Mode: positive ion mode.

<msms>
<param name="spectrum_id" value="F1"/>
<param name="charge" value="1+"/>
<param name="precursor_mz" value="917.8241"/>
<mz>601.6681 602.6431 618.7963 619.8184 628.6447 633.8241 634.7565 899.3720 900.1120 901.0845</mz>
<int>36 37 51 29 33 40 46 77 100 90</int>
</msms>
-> Best ion formula, uncertain: C57H109N2O6+. This ion alone may not settle the call. tR 28.2 min.

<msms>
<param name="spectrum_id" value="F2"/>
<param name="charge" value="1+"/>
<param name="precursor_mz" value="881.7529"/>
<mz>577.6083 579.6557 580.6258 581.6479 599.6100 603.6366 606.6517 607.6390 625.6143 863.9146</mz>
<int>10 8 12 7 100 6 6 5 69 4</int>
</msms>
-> Likely formula C55H102O6 ([M+Na]+, ion C55H102NaO6+). Class: Glycerolipids. This scan alone may not settle the call. (p = 0.90). tR 28.2 min.
Peak formulas, by exact mass: 607.6390 C41H83O2+

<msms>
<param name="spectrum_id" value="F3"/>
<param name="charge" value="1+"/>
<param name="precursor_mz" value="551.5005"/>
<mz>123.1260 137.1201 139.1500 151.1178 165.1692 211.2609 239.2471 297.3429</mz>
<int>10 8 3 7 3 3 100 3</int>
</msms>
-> Composition C35H67O4+; not identified further. This scan alone may not settle the call. tR 28.2 min.

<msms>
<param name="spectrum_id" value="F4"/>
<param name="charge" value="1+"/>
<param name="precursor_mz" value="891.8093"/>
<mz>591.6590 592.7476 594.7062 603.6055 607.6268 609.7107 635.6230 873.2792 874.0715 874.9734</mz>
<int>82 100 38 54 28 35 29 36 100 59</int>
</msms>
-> Best ion formula, uncertain: C55H107N2O6+. This ion alone may not settle the call. tR 28.2 min.

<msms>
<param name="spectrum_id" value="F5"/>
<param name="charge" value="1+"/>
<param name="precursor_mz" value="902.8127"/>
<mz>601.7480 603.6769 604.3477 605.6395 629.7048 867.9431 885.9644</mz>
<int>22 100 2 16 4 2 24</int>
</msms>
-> Best ion formula, uncertain: C57H108NO6+. tR 28.3 min.
Peak formulas, by exact mass: 603.6769 C43H87+

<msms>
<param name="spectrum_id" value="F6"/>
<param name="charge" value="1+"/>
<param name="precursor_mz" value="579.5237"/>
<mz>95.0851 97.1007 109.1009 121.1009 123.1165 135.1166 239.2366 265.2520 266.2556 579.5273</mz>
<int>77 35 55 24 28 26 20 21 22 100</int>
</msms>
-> By mass alone: 135.1166 C10H15+, 123.1165 C9H15+, 121.1009 C9H13+, 109.1009 C8H13+, 97.1007 C7H13+, 95.0851 C7H11+. Candidate ion formulas, none certain: C39H67N2O+, score 0.13. tR 28.3 min.

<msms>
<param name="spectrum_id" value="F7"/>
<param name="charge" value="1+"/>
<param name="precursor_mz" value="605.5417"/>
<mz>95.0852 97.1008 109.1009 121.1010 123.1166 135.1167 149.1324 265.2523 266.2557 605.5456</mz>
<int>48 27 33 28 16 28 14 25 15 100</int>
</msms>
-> By mass alone: 149.1324 C11H17+, 135.1167 C10H15+, 123.1166 C9H15+, 121.1010 C9H13+, 109.1009 C8H13+, 97.1008 C7H13+, 95.0852 C7H11+. tR 28.3 min.

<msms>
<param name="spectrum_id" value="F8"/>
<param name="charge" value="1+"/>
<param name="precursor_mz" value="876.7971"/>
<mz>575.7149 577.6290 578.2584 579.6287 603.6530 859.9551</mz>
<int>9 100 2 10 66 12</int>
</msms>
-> Best ion formula, uncertain: C55H106NO6+. tR 28.3 min.
Peak formulas, by exact mass: 577.6290 C40H81O+

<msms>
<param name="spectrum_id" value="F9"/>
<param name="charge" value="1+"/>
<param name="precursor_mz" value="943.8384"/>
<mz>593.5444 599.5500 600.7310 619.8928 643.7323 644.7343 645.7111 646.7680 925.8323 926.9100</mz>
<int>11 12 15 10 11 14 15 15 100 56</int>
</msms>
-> Best ion formula, uncertain: C59H111N2O6+. This ion alone may not settle the call. tR 28.3 min.

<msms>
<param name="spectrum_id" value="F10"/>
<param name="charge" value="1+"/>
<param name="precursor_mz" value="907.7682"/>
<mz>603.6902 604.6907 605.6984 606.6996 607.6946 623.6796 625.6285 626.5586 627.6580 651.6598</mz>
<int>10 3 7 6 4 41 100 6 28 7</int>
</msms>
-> Likely formula C57H104O6 ([M+Na]+, ion C57H104NaO6+). This scan alone may not settle the call. (p = 0.91). tR 28.3 min.
Peak formulas, by exact mass: 625.6285 C44H81O+

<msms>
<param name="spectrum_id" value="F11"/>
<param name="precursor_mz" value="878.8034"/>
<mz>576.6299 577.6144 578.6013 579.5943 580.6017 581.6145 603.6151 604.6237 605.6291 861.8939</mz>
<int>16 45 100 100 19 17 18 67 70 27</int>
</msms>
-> Best ion formula, uncertain: C55H106NO6+. The selected precursor is its M+2 isotope peak. tR 28.3 min.

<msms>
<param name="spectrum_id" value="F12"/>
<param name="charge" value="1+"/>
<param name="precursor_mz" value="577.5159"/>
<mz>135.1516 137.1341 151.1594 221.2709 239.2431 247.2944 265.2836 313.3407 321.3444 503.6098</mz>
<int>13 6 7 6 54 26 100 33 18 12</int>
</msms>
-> Best ion formula, uncertain: C37H69O4+. This scan alone may not settle the call. tR 28.3 min.

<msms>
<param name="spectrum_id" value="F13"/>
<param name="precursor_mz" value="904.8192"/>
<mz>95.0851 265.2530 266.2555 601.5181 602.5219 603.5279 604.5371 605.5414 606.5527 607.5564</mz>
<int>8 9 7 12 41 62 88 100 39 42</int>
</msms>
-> Composition C57H108NO6+; not identified further. The selected precursor is its M+2 isotope peak. tR 28.3 min.

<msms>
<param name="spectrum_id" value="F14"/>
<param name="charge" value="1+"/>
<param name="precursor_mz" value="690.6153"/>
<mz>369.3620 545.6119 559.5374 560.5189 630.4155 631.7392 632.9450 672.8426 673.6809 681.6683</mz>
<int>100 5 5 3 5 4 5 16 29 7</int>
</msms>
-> Best ion formula, uncertain: C47H80NO2+. This scan alone may not settle the call. tR 28.4 min.

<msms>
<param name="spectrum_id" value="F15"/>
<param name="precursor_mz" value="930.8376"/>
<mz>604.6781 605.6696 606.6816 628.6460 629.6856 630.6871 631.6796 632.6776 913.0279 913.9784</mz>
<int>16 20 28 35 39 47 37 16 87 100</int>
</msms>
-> Best ion formula, uncertain: C59H110NO6+. The selected precursor is its M+2 isotope peak. tR 28.4 min.

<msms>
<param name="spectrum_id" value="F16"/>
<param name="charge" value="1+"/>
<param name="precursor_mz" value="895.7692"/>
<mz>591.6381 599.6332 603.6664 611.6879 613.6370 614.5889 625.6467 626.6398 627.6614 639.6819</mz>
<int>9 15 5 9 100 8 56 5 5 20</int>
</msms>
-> Composition C56H104NaO6+; not identified further. This scan alone may not settle the call. tR 28.5 min.

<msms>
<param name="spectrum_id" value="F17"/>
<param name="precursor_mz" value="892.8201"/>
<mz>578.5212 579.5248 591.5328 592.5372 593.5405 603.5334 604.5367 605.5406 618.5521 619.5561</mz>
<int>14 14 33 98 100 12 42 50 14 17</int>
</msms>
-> Composition C56H108NO6+; not identified further. The selected precursor is its M+2 isotope peak. tR 28.5 min.

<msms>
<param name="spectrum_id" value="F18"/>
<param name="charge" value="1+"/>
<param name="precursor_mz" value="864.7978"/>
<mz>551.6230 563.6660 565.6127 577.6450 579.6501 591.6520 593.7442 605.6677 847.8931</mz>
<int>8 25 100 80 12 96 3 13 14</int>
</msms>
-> Composition C54H106NO6+; not identified further. This scan alone may not settle the call. tR 28.5 min.

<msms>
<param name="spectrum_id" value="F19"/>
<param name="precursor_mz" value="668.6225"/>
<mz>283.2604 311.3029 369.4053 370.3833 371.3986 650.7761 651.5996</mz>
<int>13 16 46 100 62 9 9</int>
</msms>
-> Best ion formula, uncertain: C45H80NO2+. The selected precursor is its M+2 isotope peak. tR 28.5 min.

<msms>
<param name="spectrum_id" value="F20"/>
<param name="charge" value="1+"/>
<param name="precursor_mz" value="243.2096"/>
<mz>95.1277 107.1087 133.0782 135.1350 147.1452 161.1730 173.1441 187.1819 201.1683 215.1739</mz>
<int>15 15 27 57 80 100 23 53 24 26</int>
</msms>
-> Composition C18H27+; not identified further. This scan alone may not settle the call. Much of the strong signal is not assigned to this ion. tR 28.6 min.

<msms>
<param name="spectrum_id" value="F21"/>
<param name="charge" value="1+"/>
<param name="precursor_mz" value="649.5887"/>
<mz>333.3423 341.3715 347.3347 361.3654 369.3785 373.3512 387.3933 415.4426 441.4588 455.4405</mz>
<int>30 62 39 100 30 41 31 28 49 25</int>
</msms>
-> Best ion formula, uncertain: C45H77O2+. This scan alone may not settle the call. Much of the strong signal is not assigned to this ion. tR 28.6 min.

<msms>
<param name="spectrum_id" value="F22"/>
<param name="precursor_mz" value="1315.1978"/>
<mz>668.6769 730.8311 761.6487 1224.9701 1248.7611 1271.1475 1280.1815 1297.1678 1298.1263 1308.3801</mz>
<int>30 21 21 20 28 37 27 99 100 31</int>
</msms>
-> Composition C90H156NO4+; not identified further. This ion alone may not settle the call. tR 28.7 min.

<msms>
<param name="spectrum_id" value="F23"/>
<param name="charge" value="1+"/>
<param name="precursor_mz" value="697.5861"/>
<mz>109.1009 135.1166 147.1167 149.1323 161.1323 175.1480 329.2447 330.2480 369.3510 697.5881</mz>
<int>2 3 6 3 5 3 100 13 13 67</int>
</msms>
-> Likely formula C47H78O2 ([M+Na]+, ion C47H78NaO2+). Class: Steroids and steroid derivatives. (p = 0.94). tR 28.7 min.
Peak formulas, by exact mass: 697.5881 C47H78NaO2+ precursor | 369.3510 C27H45+ | 329.2447 C20H34NaO2+ | 161.1323 C12H17+ | 147.1167 C11H15+

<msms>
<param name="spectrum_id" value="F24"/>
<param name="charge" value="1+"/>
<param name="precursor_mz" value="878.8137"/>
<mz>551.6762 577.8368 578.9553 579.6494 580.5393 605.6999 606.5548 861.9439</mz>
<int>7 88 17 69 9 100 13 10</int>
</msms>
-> Best ion formula, uncertain: C55H108NO6+. This scan alone may not settle the call. tR 28.7 min.

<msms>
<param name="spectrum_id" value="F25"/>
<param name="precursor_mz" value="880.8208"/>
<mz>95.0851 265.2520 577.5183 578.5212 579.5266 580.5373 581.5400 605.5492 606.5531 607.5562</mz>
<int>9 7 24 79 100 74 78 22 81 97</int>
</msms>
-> Composition C55H108NO6+; not identified further. The selected precursor is its M+2 isotope peak. tR 28.7 min.

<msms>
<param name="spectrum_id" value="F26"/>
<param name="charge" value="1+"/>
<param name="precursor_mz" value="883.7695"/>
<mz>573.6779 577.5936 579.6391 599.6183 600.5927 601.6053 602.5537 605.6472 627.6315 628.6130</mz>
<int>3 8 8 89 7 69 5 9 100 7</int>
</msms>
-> Composition C55H104NaO6+; not identified further. This scan alone may not settle the call. tR 28.8 min.

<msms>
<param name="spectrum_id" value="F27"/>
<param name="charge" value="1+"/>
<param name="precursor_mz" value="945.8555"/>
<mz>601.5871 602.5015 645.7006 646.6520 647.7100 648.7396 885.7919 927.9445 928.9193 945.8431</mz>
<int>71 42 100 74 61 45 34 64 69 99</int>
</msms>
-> Best ion formula, uncertain: C59H113N2O6+. This ion alone may not settle the call. tR 28.8 min.

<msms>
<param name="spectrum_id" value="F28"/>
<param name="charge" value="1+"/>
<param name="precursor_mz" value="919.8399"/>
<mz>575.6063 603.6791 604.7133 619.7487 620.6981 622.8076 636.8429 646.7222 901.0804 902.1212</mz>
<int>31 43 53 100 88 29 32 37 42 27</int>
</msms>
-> Best ion formula, uncertain: C57H111N2O6+. This ion alone may not settle the call. tR 28.8 min.

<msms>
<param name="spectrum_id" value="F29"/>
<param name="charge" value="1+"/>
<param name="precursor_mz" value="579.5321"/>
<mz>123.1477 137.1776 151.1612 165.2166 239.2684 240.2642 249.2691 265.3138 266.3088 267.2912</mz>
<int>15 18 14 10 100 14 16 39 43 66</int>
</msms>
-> Composition C37H71O4+; not identified further. This scan alone may not settle the call. tR 28.8 min.

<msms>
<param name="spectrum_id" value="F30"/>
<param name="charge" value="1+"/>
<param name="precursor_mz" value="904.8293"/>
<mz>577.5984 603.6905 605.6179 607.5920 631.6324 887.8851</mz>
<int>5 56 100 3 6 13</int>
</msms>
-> Best ion formula, uncertain: C57H110NO6+. This scan alone may not settle the call. tR 28.8 min.

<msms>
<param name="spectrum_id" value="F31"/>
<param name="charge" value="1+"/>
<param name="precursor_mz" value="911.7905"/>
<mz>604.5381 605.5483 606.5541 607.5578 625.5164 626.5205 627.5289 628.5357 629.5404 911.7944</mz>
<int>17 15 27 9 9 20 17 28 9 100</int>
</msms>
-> Best ion formula, uncertain: C57H106NaO6+. tR 28.8 min.

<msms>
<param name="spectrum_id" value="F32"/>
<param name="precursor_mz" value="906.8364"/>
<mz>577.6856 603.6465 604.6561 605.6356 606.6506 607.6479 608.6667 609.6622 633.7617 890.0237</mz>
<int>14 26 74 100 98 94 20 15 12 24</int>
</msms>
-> Best ion formula, uncertain: C57H110NO6+. The selected precursor is its M+2 isotope peak. tR 28.9 min.

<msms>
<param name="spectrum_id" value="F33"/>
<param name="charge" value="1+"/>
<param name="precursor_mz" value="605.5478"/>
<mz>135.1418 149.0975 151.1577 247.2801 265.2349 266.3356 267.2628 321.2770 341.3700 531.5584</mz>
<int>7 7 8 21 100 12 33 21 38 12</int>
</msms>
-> Composition C39H73O4+; not identified further. This scan alone may not settle the call. tR 28.9 min.

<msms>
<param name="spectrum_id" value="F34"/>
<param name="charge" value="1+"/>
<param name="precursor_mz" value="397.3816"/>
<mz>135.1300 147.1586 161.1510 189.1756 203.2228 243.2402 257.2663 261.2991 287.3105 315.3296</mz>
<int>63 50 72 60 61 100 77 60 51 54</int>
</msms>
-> Best ion formula, uncertain: C29H49+. This scan alone may not settle the call. Much of the strong signal is not assigned to this ion. tR 29.1 min.

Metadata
MS platform: LTQ Velos ETD
Run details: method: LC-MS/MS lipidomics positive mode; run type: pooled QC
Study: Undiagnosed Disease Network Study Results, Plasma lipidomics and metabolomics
